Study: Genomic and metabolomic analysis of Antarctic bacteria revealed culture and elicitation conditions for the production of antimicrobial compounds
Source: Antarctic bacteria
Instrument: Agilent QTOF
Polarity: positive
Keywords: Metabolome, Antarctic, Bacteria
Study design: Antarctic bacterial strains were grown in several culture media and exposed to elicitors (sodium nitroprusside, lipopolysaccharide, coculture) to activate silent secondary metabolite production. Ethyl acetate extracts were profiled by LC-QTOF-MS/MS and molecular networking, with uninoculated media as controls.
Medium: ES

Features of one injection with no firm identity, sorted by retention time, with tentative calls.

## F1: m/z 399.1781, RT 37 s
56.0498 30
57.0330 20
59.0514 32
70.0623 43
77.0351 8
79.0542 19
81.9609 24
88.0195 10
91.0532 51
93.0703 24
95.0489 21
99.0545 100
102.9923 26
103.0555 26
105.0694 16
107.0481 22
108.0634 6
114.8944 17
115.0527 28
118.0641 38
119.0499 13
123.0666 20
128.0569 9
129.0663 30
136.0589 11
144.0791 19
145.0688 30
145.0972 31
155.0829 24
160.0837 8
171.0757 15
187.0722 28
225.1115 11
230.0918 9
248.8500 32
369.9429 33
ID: Low-mass fragments fit 93.0703 C7H9+, 79.0542 C6H7+, 57.0330 C3H5O+, 56.0498 C3H6N+. No formula scored well. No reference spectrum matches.

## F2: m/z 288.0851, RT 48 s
51.0227 36 C4H3+
53.0387 30 C4H5+
55.9349 25
65.0393 73 C5H5+
72.9362 6
77.0386 100 C6H5+
79.0538 40 C6H7+
92.0466 36
100.0320 5
102.0330 4 C7H4N+
103.0525 12 C8H7+
104.0237 19
104.0485 51 C7H6N+
106.0327 16
112.9256 2
115.0576 6
116.0503 27 C8H6N+
117.0607 4
120.0511 16
120.9527 12
127.0577 28
128.0608 4
130.0278 11
130.0651 18 C9H8N+
131.0327 17 C5H7O4+
132.0435 16 C8H6NO+
145.0770 7
148.0367 13
168.8748 13
179.0716 11
189.0680 5
198.8853 5
ID: Ion C15H14NO5+, likely [M+H]+ of C15H13NO5; structure open. Confidence 0.81.

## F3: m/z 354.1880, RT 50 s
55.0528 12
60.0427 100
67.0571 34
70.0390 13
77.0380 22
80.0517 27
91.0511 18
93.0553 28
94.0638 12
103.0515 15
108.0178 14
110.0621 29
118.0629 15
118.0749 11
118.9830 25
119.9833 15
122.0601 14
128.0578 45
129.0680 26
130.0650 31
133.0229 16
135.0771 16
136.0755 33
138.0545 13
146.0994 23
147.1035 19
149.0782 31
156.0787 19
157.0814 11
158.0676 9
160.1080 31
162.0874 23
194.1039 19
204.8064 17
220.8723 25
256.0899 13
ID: Low-mass fragments fit 130.0650 C9H8N+, 60.0427 C2H6NO+, 55.0528 C4H7+. Often a marker: 130.0650 (indole methylene); isomers are possible. No formula scored well. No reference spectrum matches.

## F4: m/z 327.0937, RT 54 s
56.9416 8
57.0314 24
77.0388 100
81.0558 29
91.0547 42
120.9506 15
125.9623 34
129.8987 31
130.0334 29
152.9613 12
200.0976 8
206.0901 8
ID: Low-mass fragments fit 91.0547 C7H7+, 77.0388 C6H5+. Often a marker: 91.0547 (benzyl or tropylium); isomers are possible. No formula scored well. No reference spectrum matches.

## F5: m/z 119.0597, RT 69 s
50.0150 100
51.0228 96 C4H3+ (loss of C3H4N2)
52.0273 5
53.0002 8
59.0671 3
61.0073 10
63.0263 4
65.9272 7
73.0078 5
75.0098 4
75.0218 13
ID: Ion C7H7N2+, likely [M+H]+ of C7H6N2; structure open. Confidence 0.84.

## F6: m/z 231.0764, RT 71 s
51.0222 7 C4H3+
55.9358 1
63.0221 17 C5H3+
64.0301 9
65.0383 100 C5H5+
76.0293 53
77.0380 14 C6H5+
78.0426 12
79.0546 3
89.0401 28
90.0394 6
92.0260 19
92.0494 37 C6H6N+
115.0552 4
116.0505 9 C8H6N+
117.0581 7
120.0473 2
120.0779 7
142.0694 4
153.0682 4
165.0679 3
ID: Tentative composition C12H11N2O3+. Confidence 0.65.

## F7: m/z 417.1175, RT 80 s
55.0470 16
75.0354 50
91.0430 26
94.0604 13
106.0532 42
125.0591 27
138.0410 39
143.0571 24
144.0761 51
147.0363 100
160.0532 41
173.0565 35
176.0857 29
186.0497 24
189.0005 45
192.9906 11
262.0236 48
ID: Tentative formulas, best first: C20H19F2N4O2S+, score 0.85. Top candidate: [M+H]+ of C20H18F2N4O2S. Under C20H19F2N4O2S+: peaks explained: 262.0236 C12H6F2N3S+, 173.0565 C4H11F2N2OS+, 160.0532 C5H10N3OS+, 144.0761 C5H10N3O2+, 143.0571 C4H7N4O2+, 125.0591 C7H9O2+, 75.0354 C2H4FN2+. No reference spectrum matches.

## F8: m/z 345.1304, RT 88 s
53.0393 34 C4H5+
56.0476 36
69.0332 31 C4H5O+
72.0450 23
77.0383 61 C6H5+
79.0541 5 C6H7+
79.9797 16
89.0353 8
91.0536 100 C7H7+
92.0507 39
93.0673 63
103.0555 52
104.0583 27
111.8899 7
115.0530 41
116.0616 27
118.0742 38
119.0837 28
127.0564 15
128.0616 29
131.0480 9 C9H7O+
132.0637 25
145.0028 21
146.0741 6
158.0954 11
159.0803 2
160.0784 20
171.9758 5
183.0779 22 C11H12NaO+
185.0528 6
191.0702 17 C11H11O3+
229.2743 3
267.1259 16
289.1301 9
297.1352 7 C15H21O6+ (loss of C2HNa)
301.1222 15
ID: Ion C17H22NaO6+, likely [M+Na]+ of C17H22O6; structure open. This ion alone may not settle the call. Confidence 0.89.
